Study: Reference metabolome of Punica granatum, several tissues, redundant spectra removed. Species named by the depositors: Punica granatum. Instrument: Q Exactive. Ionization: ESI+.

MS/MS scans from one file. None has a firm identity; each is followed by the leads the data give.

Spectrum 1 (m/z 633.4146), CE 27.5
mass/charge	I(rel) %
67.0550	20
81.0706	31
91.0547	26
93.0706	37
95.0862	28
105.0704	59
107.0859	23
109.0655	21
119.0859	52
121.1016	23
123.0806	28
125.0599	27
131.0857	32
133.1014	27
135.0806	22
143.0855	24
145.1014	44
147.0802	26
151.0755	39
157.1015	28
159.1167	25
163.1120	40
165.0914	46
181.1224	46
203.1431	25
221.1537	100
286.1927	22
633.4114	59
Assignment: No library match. Formula candidates: C40H57O6+, score 0.53. If right, neutral C40H56O6, [M+H]+. Under C40H57O6+: peaks explained: 221.1537 C14H21O2+, 203.1431 C14H19O+, 181.1224 C11H17O2+, 165.0914 C10H13O2+, 163.1120 C11H15O+, 159.1167 C12H15+, 157.1015 C12H13+, 151.0755 C9H11O2+, 147.0802 C10H11O+, 145.1014 C11H13+, 143.0855 C11H11+, 135.0806 C9H11O+, 133.1014 C10H13+, 131.0857 C10H11+, 125.0599 C7H9O2+, 123.0806 C8H11O+, 121.1016 C9H13+, 119.0859 C9H11+, 109.0655 C7H9O+, 107.0859 C8H11+, 105.0704 C8H9+, 95.0862 C7H11+, 93.0706 C7H9+, 91.0547 C7H7+, 81.0706 C6H9+, 67.0550 C5H7+.

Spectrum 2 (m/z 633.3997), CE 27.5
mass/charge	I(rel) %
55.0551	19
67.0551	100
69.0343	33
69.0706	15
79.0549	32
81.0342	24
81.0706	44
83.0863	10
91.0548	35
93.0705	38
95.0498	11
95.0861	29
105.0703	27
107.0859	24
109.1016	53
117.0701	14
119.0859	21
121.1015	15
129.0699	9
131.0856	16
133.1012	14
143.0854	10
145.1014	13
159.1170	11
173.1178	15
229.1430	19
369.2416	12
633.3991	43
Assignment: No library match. No confident formula. By mass alone: 173.1178 C9H17O3+, 159.1170 C12H15+, 145.1014 C11H13+, 143.0854 C11H11+, 133.1012 C10H13+, 131.0856 C10H11+, 129.0699 C10H9+, 121.1015 C9H13+, 119.0859 C9H11+, 117.0701 C9H9+, 109.1016 C8H13+, 107.0859 C8H11+, 105.0703 C8H9+, 95.0861 C7H11+, 93.0705 C7H9+, 91.0548 C7H7+.

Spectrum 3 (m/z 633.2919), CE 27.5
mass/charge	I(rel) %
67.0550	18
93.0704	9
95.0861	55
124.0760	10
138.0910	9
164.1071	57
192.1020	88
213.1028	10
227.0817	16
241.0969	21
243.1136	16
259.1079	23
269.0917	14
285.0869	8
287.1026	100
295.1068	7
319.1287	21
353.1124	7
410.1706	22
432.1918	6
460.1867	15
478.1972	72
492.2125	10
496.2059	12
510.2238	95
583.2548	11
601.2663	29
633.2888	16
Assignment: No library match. No confident formula. Precursor loses CH4O to 601.2663. By mass alone: 164.1071 C10H14NO+, 124.0760 C7H10NO+, 95.0861 C7H11+, 93.0704 C7H9+.

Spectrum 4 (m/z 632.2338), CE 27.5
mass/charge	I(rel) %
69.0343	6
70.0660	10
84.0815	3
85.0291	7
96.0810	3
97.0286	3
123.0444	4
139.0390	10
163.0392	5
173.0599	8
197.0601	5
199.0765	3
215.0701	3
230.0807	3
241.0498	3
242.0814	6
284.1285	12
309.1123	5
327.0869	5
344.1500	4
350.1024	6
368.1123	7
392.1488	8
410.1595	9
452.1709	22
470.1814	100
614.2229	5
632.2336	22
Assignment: Ion C31H38NO13+, likely [M+H]+ of C31H37NO13; structure open.
Annotated peaks: 632.2336 C31H38NO13+ precursor; 614.2229 C31H36NO12+; 470.1814 C25H28NO8+; 452.1709 C25H26NO7+; 410.1595 C23H24NO6+; 392.1488 C23H22NO5+; 350.1024 C20H16NO5+; 327.0869 C18H15O6+; 309.1123 C19H17O4+; 284.1285 C17H18NO3+; 242.0814 C14H12NO3+; 197.0601 C13H9O2+; 173.0599 C11H9O2+; 163.0392 C9H7O3+; 139.0390 C7H7O3+; 123.0444 C7H7O2+; 85.0291 C4H5O2+; 70.0660 C4H8N+; 69.0343 C4H5O+

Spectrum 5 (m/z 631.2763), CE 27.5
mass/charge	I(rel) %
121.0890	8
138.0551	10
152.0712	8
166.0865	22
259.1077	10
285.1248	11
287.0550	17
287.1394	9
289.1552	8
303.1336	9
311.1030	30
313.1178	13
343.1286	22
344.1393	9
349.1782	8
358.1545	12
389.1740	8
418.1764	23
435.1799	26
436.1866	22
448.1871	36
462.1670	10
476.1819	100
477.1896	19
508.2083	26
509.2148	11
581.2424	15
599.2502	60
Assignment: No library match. No confident formula. Precursor loses CH4O to 599.2502. By mass alone: 166.0865 C9H12NO2+, 152.0712 C8H10NO2+, 138.0551 C7H8NO2+.

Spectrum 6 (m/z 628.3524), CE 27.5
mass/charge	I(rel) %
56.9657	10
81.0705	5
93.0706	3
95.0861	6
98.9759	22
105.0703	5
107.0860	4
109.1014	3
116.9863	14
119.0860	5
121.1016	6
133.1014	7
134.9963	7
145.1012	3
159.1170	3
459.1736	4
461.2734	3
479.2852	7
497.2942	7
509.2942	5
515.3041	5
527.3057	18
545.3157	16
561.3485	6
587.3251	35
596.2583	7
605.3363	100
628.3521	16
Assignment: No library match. No confident formula. By mass alone: 133.1014 C10H13+, 121.1016 C9H13+, 119.0860 C9H11+, 95.0861 C7H11+.

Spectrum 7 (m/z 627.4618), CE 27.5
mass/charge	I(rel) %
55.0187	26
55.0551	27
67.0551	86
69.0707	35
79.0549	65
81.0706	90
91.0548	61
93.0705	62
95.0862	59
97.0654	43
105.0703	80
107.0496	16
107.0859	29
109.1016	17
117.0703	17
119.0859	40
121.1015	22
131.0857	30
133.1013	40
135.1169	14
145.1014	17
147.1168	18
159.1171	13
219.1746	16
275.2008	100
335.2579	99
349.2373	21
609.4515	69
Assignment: Best ion formula, uncertain: C39H63O6+.
Annotated peaks: 609.4515 C39H61O5+; 349.2373 C21H33O4+; 335.2579 C21H35O3+; 275.2008 C18H27O2+; 219.1746 C15H23O+; 159.1171 C12H15+; 147.1168 C11H15+; 145.1014 C11H13+; 135.1169 C10H15+; 133.1013 C10H13+; 131.0857 C10H11+; 121.1015 C9H13+; 119.0859 C9H11+; 117.0703 C9H9+; 109.1016 C8H13+; 107.0859 C8H11+; 107.0496 C7H7O+; 105.0703 C8H9+; 97.0654 C6H9O+; 95.0862 C7H11+; 93.0705 C7H9+; 91.0548 C7H7+; 81.0706 C6H9+; 79.0549 C6H7+; 69.0707 C5H9+; 67.0551 C5H7+; 55.0551 C4H7+; 55.0187 C3H3O+

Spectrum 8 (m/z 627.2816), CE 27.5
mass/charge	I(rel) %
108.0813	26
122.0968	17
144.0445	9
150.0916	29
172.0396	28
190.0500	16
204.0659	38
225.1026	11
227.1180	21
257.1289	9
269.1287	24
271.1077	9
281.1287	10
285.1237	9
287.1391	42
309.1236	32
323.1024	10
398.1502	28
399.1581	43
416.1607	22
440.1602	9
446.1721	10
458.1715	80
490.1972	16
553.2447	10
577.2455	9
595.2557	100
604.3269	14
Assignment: [M+H]+ of C35H38N4O7; best candidate, uncertain: C=CC1=C(C)C(=Cc2[nH]c(C3c4[nH]c(Cc5[nH]c(C=O)c(C)c5CC)c(C)c4C(=O)C3C(=O)OC)c(CCC(=O)O)c2C)NC1=O. Class: Tetrapyrroles and derivatives.
Structure candidates for C35H38N4O7 [M+H]+, most likely first: C=CC1=C(C)C(=Cc2[nH]c(C3c4[nH]c(Cc5[nH]c(C=O)c(C)c5CC)c(C)c4C(=O)C3C(=O)OC)c(CCC(=O)O)c2C)NC1=O (0.55); something else (0.45)
Annotated peaks: 595.2557 C34H35N4O6+; 577.2455 C34H33N4O5+; 553.2447 C32H33N4O5+; 490.1972 C27H28N3O6+; 458.1715 C26H24N3O5+; 446.1721 C25H24N3O5+; 440.1602 C26H22N3O4+; 416.1607 C24H22N3O4+; 399.1581 C24H21N3O3+•; 398.1502 C24H20N3O3+; 323.1024 C18H15N2O4+; 309.1236 C18H17N2O3+; 287.1391 C16H19N2O3+; 285.1237 C16H17N2O3+; 281.1287 C17H17N2O2+; 271.1077 C15H15N2O3+; 269.1287 C16H17N2O2+; 257.1289 C15H17N2O2+; 227.1180 C14H15N2O+; 225.1026 C14H13N2O+; 204.0659 C11H10NO3+; 190.0500 C10H8NO3+; 172.0396 C10H6NO2+; 150.0916 C9H12NO+; 144.0445 C9H6NO+; 122.0968 C8H12N+; 108.0813 C7H10N+
